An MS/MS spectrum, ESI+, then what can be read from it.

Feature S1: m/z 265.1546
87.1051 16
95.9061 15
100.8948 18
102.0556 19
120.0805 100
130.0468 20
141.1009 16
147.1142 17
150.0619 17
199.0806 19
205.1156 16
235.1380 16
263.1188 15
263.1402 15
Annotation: Tentative composition C14H21N2O3+. Elutes at 2.3 min.

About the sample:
Source: Homo sapiens
Instrument: maXis
Preparation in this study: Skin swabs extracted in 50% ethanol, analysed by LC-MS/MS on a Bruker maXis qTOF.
Material: facial skin swab
Time: day 2
Title: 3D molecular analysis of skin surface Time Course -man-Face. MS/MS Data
